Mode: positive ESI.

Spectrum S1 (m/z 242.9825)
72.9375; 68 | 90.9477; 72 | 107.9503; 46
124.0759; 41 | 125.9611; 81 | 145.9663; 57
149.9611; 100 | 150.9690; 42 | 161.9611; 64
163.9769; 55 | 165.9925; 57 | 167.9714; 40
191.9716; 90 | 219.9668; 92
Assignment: Likely inorganic or metal-containing ion. (p = 0.80). RT 437 s.

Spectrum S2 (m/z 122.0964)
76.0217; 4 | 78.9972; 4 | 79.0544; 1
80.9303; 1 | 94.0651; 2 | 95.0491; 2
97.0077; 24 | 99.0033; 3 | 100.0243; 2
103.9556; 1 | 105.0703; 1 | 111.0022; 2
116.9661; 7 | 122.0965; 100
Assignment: The ion is C8H12N+. RT 436 s.

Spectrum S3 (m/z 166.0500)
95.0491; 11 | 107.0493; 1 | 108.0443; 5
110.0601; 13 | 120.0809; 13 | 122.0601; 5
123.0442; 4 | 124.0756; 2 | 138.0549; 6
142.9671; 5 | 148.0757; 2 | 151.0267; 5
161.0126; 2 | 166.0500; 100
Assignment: C8H8NO3+; most likely C8H7NO3 as [M+H]+. No structure assigned. (p = 0.88). RT 438 s.
Peak assignments: 95.0491 C6H7O+ (C2HNO2 lost); 107.0493 C7H7O+ (CHNO2 lost); 108.0443 C6H6NO+ (C2H2O2 lost); 110.0601 C6H8NO+ (C2O2 lost); 122.0601 C7H8NO+ (CO2 lost); 123.0442 C7H7O2+ (HNCO lost); 138.0549 C7H8NO2+ (CO lost); 151.0267 C7H5NO3+•; 166.0500 C8H8NO3+ (precursor)
Chance of each structure for C8H7NO3 [M+H]+: Coixol, COc1ccc2nc(O)oc2c1 (0.46); 5-methoxy-3H-1,3-benzoxazol-2-one, COc1ccc2oc(=O)[nH]c2c1 (0.11); other (0.43)

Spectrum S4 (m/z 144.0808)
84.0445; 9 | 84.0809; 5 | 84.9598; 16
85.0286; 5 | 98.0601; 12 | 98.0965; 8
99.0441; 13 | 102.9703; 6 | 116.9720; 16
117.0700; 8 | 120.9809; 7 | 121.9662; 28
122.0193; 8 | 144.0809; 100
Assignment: Ion formula probably C10H10N+. RT 442 s.

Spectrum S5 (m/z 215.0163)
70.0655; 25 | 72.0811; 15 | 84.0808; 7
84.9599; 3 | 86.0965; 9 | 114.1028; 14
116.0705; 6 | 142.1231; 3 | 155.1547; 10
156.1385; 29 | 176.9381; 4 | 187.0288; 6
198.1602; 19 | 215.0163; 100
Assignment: Likely inorganic or metal-containing ion. A better scan would help confirm this. (p = 0.78). RT 447 s.

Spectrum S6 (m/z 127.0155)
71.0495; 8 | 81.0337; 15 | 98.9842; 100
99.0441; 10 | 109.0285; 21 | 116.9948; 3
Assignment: [M+H]+ of C2H7O4P, probably Ethyl dihydrogen phosphate, CCOP(=O)(O)O. (p = 0.79). RT 437 s.
Peak assignments: 98.9842 H4O4P+ (C2H4 lost)
Chance of each structure for C2H7O4P [M+H]+: Ethyl dihydrogen phosphate, CCOP(=O)(O)O (0.79); other (0.21)

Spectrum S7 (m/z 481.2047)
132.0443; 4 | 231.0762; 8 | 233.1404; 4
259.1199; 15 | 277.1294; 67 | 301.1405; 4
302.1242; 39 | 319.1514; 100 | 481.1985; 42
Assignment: Precursor loses C6H10O5 to 319.1514. Ranked ion formulas (unconfirmed): C19H33N2O12+, score 0.10. RT 448 s.

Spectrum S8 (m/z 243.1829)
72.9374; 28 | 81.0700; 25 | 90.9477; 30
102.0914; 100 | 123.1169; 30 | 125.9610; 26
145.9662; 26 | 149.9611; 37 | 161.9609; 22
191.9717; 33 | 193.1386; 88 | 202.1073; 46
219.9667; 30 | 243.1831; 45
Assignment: Fragments with one fitting formula: 123.1169 C9H15+, 102.0914 C5H12NO+, 81.0700 C6H9+. RT 443 s.

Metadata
Organism: Solanum lycopersicum
Acquired on: Q Exactive
Run details: time: 2 days post planting; material: Seedling; extract: methanol-water (1:1); method: Scherzo column, positive ESI, Q Exactive
Title: Tomato Endophyte Positive Mode
